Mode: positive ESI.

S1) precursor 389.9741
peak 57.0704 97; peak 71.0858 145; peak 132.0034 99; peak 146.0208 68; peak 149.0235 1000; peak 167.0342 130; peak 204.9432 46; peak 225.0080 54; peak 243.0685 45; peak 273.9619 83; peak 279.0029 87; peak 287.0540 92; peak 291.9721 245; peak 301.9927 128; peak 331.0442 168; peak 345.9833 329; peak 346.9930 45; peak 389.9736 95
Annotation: Losses from the precursor: CO2 to 345.9833. Low-mass fragments fit 71.0858 C5H11+, 57.0704 C4H9+. Formula: undetermined. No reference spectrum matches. tR 23 s.

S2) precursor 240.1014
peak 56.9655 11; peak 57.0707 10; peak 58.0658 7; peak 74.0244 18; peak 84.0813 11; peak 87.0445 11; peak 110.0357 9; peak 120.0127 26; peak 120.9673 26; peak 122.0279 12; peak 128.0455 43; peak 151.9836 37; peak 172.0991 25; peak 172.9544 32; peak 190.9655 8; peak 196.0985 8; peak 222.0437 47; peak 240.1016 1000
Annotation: Low-mass fragments fit 87.0445 C4H7O2+, 84.0813 C5H10N+, 74.0244 C2H4NO2+, 58.0658 C3H8N+, 57.0707 C4H9+. Formula: undetermined. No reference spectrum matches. tR 26 s.

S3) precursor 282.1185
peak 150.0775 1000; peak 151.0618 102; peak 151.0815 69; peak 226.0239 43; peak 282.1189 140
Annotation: Best ion formula, uncertain: C11H16N5O4+. Class: Purine nucleosides. tR 27 s.
Fragment ions: 150.0775: C6H8N5+ | 151.0618: C6H7N4O+ | 282.1189: C11H16N5O4+ (precursor)

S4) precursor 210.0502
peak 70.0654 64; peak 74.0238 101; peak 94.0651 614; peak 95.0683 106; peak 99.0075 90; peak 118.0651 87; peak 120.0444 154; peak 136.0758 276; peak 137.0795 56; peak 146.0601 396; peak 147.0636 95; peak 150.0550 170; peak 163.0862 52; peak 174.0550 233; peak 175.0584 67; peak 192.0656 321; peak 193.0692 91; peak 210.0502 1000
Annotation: Low-mass fragments fit 99.0075 C4H3O3+, 74.0238 C2H4NO2+. Formula: undetermined. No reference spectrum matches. tR 27 s.

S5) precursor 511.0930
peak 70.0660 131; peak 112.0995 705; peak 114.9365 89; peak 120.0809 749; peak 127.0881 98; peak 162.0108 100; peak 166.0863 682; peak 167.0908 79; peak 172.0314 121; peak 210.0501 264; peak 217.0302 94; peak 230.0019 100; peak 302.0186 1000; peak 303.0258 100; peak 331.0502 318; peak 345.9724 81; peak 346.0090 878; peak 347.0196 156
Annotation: Low-mass fragments fit 120.0809 C8H10N+, 70.0660 C4H8N+. Formula: undetermined. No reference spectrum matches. tR 27 s.

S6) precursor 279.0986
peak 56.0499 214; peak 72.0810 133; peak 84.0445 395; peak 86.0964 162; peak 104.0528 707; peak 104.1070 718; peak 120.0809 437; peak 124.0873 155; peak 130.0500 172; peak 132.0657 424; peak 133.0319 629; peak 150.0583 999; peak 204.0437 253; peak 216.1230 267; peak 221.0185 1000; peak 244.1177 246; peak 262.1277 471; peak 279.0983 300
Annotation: The ion is C10H19N2O5S+. Class: Carboxylic acids and derivatives. tR 28 s.
Fragment ions: 56.0499: C3H6N+ | 72.0810: C4H10N+ | 84.0445: C4H6NO+ | 86.0964: C5H12N+ | 104.0528: C4H10NS+ | 104.1070: C5H14NO+ | 120.0809: C8H10N+ | 130.0500: C5H8NO3+ | 132.0657: C5H10NO3+ | 133.0319: C5H9O2S+ | 150.0583: C5H12NO2S+ | 216.1230: C10H18NO4+ | 279.0983: C10H19N2O5S+ (precursor)

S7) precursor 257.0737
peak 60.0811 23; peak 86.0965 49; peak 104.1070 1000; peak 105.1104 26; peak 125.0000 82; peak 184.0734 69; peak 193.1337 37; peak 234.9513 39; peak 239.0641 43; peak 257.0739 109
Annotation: Tentatively Ethylenediaminetriacetic acid, O=C(O)CNCCN(CC(=O)O)CC(=O)O (C8H14N2O6, [M+Na]+). This ion alone may not settle the call. tR 29 s.
Fragment ions: 86.0965: C5H12N+ | 104.1070: C5H14NO+ | 239.0641: C8H12N2NaO5+ | 257.0739: C8H14N2NaO6+ (precursor)

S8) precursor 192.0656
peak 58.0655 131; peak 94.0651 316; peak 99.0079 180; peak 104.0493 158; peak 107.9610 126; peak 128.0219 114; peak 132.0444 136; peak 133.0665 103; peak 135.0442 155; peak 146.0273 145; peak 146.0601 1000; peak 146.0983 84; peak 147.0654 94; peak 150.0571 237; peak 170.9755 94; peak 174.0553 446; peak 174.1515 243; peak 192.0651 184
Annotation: Ion C10H10NO3+, likely [M+H]+ of C10H9NO3; structure open. tR 29 s.
Fragment ions: 94.0651: C6H8N+ | 99.0079: C4H3O3+ | 104.0493: C7H6N+ | 132.0444: C8H6NO+ | 135.0442: C8H7O2+ | 146.0601: C9H8NO+ | 174.0553: C10H8NO2+ | 192.0651: C10H10NO3+ (precursor)

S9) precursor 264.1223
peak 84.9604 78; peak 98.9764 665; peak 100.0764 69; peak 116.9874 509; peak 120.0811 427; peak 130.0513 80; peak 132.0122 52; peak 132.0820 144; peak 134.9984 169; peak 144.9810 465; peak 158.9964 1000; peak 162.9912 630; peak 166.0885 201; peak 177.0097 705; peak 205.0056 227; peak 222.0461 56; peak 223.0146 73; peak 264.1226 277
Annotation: Best ion formula, uncertain: C14H18NO4+. This ion alone may not settle the call. Some main peaks are unassigned, so the spectrum may be mixed. tR 30 s.

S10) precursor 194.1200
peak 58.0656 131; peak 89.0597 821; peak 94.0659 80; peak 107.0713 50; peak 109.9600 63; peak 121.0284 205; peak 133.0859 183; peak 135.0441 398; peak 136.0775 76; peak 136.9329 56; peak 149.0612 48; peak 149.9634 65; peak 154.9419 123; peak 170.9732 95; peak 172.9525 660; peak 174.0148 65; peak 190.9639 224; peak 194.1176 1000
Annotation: Ion C11H16NO2+, likely [M+H]+ of C11H15NO2; structure open. tR 30 s.
Fragment ions: 58.0656: C3H8N+ | 94.0659: C6H8N+ | 121.0284: C7H5O2+ | 135.0441: C8H7O2+ | 194.1176: C11H16NO2+ (precursor)

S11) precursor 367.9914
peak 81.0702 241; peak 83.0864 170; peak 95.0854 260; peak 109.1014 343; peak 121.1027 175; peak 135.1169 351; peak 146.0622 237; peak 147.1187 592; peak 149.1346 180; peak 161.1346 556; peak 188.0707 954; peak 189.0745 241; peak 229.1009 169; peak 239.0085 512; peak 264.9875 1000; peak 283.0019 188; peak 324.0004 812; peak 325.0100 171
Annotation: Likely metal adduct ion. A better scan would help confirm this. tR 33 s.

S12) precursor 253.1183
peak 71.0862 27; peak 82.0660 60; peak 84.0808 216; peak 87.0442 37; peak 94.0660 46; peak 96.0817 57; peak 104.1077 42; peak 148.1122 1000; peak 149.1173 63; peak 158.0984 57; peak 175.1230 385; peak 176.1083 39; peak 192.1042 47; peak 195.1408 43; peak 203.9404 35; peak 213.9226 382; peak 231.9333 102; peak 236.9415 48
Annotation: Best ion formula, uncertain: C12H17N2O4+. A better scan would help confirm this. tR 33 s.
Fragment ions: 82.0660: C5H8N+ | 84.0808: C5H10N+ | 94.0660: C6H8N+ | 96.0817: C6H10N+ | 148.1122: C10H14N+ | 175.1230: C11H15N2+

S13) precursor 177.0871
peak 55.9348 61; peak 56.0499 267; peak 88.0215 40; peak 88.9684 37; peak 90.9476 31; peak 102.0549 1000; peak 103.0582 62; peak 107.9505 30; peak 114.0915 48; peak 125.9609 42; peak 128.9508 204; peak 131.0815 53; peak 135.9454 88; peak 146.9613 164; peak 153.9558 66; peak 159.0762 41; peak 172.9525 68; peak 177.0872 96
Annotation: Tentatively Ethylenediaminediacetic acid, O=C(O)CNCCNCC(=O)O (C6H12N2O4, [M+H]+). tR 36 s.
Fragment ions: 56.0499: C3H6N+ | 102.0549: C4H8NO2+ | 131.0815: C5H11N2O2+ | 159.0762: C6H11N2O3+ | 177.0872: C6H13N2O4+ (precursor)
Ranked candidates for C6H12N2O4 [M+H]+: Ethylenediaminediacetic acid, O=C(O)CNCCNCC(=O)O, p=0.69 | 2-amino-4-(2-aminoacetyl)oxybutanoic acid, NCC(=O)OCCC(N)C(=O)O, p=0.05 | none of these, p=0.26

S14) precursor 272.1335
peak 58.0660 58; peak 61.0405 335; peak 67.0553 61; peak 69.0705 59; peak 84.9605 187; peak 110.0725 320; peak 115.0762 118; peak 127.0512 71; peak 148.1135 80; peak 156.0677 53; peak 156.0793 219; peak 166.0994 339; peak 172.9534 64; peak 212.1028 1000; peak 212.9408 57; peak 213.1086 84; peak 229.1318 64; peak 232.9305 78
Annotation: Best ion formula, uncertain: C10H18N5O4+. tR 37 s.
Fragment ions: 58.0660: C3H8N+ | 69.0705: C5H9+ | 115.0762: C6H11O2+ | 127.0512: C5H7N2O2+ | 212.1028: C9H14N3O3+

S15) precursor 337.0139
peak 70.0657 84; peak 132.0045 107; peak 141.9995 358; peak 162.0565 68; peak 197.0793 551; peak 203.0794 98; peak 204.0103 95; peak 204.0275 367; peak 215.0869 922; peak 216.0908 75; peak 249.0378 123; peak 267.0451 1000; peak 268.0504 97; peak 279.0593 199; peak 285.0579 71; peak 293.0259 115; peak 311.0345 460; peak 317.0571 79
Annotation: Low-mass fragments fit 70.0657 C4H8N+. Formula: undetermined. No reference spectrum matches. tR 39 s.

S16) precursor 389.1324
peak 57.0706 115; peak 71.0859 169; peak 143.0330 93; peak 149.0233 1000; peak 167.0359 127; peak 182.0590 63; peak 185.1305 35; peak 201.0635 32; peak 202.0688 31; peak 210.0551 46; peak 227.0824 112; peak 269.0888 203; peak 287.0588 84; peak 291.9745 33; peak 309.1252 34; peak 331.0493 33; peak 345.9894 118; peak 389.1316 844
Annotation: Ion C17H22N2NaO7+, likely [M+Na]+ of C17H22N2O7; structure open. tR 39 s.
Fragment ions: 57.0706: C4H9+ | 71.0859: C5H11+ | 143.0330: C6H7O4+ | 149.0233: C8H5O3+ | 182.0590: C12H8NO+ | 210.0551: C13H8NO2+ | 269.0888: C13H14N2NaO3+ | 389.1316: C17H22N2NaO7+ (precursor)
Ranked candidates for C17H22N2O7 [M+Na]+: O=C(O)C(Cc1c[nH]c2ccccc12)NC1OC(CO)C(O)C(O)C1O, p=0.15 | O=CC(NC(Cc1c[nH]c2ccccc12)C(=O)O)C(O)C(O)C(O)CO (in silico), p=0.09 | O=C(O)C1Cc2c([nH]c3ccccc23)C(C(O)C(O)C(O)C(O)CO)N1, p=0.03 | none of these, p=0.73

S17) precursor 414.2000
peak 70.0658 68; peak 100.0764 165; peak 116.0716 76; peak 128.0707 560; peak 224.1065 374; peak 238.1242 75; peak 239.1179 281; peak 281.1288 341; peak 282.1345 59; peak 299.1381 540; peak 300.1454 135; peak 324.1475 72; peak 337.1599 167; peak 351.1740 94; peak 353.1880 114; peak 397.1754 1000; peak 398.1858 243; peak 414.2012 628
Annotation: Low-mass fragments fit 100.0764 C5H10NO+, 70.0658 C4H8N+. Ranked ion formulas (unconfirmed): C22H28N3O5+ 0.39; C20H29N3NaO5+ 0.19. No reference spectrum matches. tR 41 s.

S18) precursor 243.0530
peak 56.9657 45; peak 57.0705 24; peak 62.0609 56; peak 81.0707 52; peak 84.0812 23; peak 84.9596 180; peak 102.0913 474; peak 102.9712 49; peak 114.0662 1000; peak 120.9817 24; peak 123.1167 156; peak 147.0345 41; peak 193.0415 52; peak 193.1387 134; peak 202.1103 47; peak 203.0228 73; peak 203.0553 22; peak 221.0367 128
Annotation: The ion is C11H12KN2O2+. This ion alone may not settle the call. tR 42 s.

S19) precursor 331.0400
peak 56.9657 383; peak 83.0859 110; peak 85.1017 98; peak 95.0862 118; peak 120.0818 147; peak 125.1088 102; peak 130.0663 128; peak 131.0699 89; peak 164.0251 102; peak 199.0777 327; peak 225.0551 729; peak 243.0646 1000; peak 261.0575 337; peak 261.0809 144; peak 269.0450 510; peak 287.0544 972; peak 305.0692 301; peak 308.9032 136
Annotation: Low-mass fragments fit 95.0862 C7H11+, 85.1017 C6H13+, 83.0859 C6H11+. Formula: undetermined. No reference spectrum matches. tR 43 s.

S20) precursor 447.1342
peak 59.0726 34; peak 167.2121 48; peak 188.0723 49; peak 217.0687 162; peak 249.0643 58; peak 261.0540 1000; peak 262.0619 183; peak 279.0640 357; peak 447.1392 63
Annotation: Ranked ion formulas (unconfirmed): C20H23N4O6S+ 0.08. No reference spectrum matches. tR 45 s.

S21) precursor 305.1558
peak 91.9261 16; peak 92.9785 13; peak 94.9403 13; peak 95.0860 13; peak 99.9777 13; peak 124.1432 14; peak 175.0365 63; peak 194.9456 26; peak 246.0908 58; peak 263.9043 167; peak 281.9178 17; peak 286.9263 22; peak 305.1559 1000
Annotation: The ion is C12H26NaO7+. This ion alone may not settle the call. tR 57 s.

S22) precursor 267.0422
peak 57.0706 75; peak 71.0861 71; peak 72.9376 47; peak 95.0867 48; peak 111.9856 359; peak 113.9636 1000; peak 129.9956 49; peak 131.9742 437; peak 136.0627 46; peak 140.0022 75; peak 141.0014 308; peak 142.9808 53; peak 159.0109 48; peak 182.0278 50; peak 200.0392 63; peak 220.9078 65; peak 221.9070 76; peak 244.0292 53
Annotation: Reads as iron adduct ion (FeC10H15N2O3+). tR 60 s.

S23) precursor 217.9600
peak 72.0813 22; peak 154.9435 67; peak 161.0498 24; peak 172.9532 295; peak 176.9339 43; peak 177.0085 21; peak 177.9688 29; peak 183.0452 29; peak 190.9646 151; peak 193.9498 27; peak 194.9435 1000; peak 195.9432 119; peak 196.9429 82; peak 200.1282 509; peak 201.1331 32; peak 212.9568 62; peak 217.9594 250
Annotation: Likely inorganic or metal-containing ion. tR 62 s.

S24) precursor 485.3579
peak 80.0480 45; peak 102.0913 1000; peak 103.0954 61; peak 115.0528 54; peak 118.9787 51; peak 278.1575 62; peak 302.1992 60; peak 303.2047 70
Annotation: Best ion formula, uncertain: C26H49N2O6+. A better scan would help confirm this. tR 63 s.
Fragment ions: 102.0913: C5H12NO+
Ranked candidates for C26H48N2O6 [M+H]+: CC1(C)CC(OC(=O)CCC(=O)OC2CC(C)(C)N(CCO)C(C)(C)C2)CC(C)(C)N1CCO, p=0.16 | CC1(C)CC(C(CC(=O)O)(C(=O)O)C2CC(C)(C)N(CCO)C(C)(C)C2)CC(C)(C)N1CCO, p=0.06 | CCON1C(C)(C)CC(OC(=O)CCC(=O)OC2CC(C)(C)N(OCC)C(C)(C)C2)CC1(C)C, p=0.05 | CC(O)N1C(C)(C)CC(OC(=O)CCC(=O)OC2CC(C)(C)N(C(C)O)C(C)(C)C2)CC1(C)C, p=0.04 | none of these, p=0.69

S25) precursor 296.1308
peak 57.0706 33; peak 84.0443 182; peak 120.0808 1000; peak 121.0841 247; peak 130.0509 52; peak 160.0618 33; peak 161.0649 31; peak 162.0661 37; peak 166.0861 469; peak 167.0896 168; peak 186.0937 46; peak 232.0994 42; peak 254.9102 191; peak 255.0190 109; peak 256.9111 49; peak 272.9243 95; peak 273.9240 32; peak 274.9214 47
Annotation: Low-mass fragments fit 120.0808 C8H10N+, 84.0443 C4H6NO+. Ranked ion formulas (unconfirmed): C15H22NO3S+ 0.27. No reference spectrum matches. tR 72 s.

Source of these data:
Organism: Homo sapiens
MS platform: Q Exactive
Preparation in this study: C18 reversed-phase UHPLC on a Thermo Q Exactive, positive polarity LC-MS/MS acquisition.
Method: C18 RP-UHPLC, positive mode, Q Exactive
Material: blood plasma
Dataset: ONR HumanStudy
Tags: Sleep
